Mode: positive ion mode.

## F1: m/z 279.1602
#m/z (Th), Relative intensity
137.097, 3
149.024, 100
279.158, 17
Tentatively Dibutyl phthalate, CCCCOC(=O)c1ccccc1C(=O)OCCCC or a related isomer (C16H22O4, [M+H]+). Likely class: Benzene and substituted derivatives. (p = 0.51). Eluted at 851 s.
Ranked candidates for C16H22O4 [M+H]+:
Dibutyl phthalate, CCCCOC(=O)c1ccccc1C(=O)OCCCC: 0.51
Diisobutyl phthalate, CC(C)COC(=O)c1ccccc1C(=O)OCC(C)C: 0.07
MEHP, CCCCC(CC)COC(=O)c1ccccc1C(=O)O: 0.05
none of these: 0.37
Annotated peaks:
279.158: C16H23O4+ (precursor)
149.024: C8H5O3+ (loss of C8H18O)

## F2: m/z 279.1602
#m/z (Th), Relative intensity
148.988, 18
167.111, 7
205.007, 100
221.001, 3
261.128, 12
Ion formula C16H23O4+; adduct and structure open. A better scan would help confirm this. Some main peaks are unassigned, so the spectrum may be mixed. Eluted at 852 s.

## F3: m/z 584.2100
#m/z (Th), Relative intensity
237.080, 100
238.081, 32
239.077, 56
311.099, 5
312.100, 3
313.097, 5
Formula candidates: C28H35NNaO11+ (score 0.34, explains 100%). Eluted at 852 s.

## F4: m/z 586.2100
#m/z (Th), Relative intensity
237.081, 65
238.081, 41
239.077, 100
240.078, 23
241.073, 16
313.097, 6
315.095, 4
Formula candidates: C30H36NO9S+ (score 0.26, explains 100%). Eluted at 855 s.

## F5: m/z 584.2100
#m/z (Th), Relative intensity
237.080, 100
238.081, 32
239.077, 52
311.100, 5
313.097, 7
Formula candidates: C28H35NNaO11+ (score 0.32, explains 100%). Eluted at 860 s.

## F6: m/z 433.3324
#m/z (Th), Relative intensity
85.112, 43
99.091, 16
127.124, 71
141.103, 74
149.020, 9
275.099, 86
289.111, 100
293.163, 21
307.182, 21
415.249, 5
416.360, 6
Ion formula probably C27H45O4+. A better scan would help confirm this. Some main peaks are unassigned, so the spectrum may be mixed. Eluted at 860 s.

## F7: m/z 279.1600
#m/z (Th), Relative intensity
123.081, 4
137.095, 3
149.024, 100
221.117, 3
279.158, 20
Tentatively Dibutyl phthalate, CCCCOC(=O)c1ccccc1C(=O)OCCCC or a related isomer (C16H22O4, [M+H]+). Likely class: Benzene and substituted derivatives. (p = 0.51). Eluted at 861 s.
Ranked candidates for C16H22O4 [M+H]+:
Dibutyl phthalate, CCCCOC(=O)c1ccccc1C(=O)OCCCC: 0.51
Diisobutyl phthalate, CC(C)COC(=O)c1ccccc1C(=O)OCC(C)C: 0.07
MEHP, CCCCC(CC)COC(=O)c1ccccc1C(=O)O: 0.05
none of these: 0.37
Annotated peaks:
279.158: C16H23O4+ (precursor)
149.024: C8H5O3+ (loss of C8H18O)

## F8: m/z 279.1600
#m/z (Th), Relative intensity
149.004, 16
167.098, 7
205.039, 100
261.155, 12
Ion formula C16H23O4+; adduct and structure open. A better scan would help confirm this. Some main peaks are unassigned, so the spectrum may be mixed. Eluted at 861 s.

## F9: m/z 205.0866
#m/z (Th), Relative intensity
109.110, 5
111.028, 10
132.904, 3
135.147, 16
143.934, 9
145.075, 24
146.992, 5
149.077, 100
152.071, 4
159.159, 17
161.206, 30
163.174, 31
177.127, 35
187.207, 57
Ion formula probably C12H13O3+. A better scan would help confirm this. Some main peaks are unassigned, so the spectrum may be mixed. Eluted at 866 s.

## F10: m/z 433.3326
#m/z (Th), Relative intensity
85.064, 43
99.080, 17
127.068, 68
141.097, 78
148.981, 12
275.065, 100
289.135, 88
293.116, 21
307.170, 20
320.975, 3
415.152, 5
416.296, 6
Ion formula probably C27H45O4+. A better scan would help confirm this. Some main peaks are unassigned, so the spectrum may be mixed. Eluted at 869 s.

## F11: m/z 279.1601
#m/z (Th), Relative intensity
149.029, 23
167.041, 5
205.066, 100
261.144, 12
Ion formula C16H23O4+; adduct and structure open. A better scan would help confirm this. Some main peaks are unassigned, so the spectrum may be mixed. Eluted at 869 s.

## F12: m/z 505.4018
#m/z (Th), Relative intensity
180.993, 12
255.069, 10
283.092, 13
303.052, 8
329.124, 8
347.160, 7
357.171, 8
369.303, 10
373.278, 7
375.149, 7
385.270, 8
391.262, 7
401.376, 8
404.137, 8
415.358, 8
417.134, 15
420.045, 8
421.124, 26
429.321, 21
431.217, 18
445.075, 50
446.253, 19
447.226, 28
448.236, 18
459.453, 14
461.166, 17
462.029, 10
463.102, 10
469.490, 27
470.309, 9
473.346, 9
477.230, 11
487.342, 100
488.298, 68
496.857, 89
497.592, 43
Ion formula probably C30H53N2O4+. A better scan would help confirm this. Eluted at 872 s.

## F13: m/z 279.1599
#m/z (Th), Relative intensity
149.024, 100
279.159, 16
Tentatively Dibutyl phthalate, CCCCOC(=O)c1ccccc1C(=O)OCCCC or a related isomer (C16H22O4, [M+H]+). Likely class: Benzene and substituted derivatives. (p = 0.51). Eluted at 879 s.
Ranked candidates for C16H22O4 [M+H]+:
Dibutyl phthalate, CCCCOC(=O)c1ccccc1C(=O)OCCCC: 0.51
Diisobutyl phthalate, CC(C)COC(=O)c1ccccc1C(=O)OCC(C)C: 0.07
MEHP, CCCCC(CC)COC(=O)c1ccccc1C(=O)O: 0.05
none of these: 0.37
Annotated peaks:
279.159: C16H23O4+ (precursor)
149.024: C8H5O3+ (loss of C8H18O)

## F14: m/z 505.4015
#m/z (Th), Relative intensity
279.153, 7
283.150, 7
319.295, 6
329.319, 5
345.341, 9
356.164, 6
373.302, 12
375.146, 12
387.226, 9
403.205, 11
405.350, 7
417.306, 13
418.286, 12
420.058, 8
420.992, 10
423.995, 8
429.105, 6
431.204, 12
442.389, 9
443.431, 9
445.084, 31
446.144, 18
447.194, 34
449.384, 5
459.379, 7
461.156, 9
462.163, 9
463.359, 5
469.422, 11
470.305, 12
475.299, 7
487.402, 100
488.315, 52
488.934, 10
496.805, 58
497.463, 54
Ion formula probably C30H53N2O4+. A better scan would help confirm this. Eluted at 881 s.

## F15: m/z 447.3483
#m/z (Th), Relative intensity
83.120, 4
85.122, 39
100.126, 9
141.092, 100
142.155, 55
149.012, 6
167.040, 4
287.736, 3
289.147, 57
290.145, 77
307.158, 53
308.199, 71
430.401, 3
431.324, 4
Ion formula probably C28H47O4+. A better scan would help confirm this. Some main peaks are unassigned, so the spectrum may be mixed. Eluted at 887 s.

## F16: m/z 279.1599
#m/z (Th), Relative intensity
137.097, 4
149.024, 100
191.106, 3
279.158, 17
Tentatively Dibutyl phthalate, CCCCOC(=O)c1ccccc1C(=O)OCCCC or a related isomer (C16H22O4, [M+H]+). Likely class: Benzene and substituted derivatives. (p = 0.51). Eluted at 888 s.
Ranked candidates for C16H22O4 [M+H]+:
Dibutyl phthalate, CCCCOC(=O)c1ccccc1C(=O)OCCCC: 0.51
Diisobutyl phthalate, CC(C)COC(=O)c1ccccc1C(=O)OCC(C)C: 0.07
MEHP, CCCCC(CC)COC(=O)c1ccccc1C(=O)O: 0.05
none of these: 0.37
Annotated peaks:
279.158: C16H23O4+ (precursor)
149.024: C8H5O3+ (loss of C8H18O)

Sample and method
Instrument: LTQ Velos ETD
Method: LC-MS/MS lipidomics, positive mode
Run type: blank
Dataset: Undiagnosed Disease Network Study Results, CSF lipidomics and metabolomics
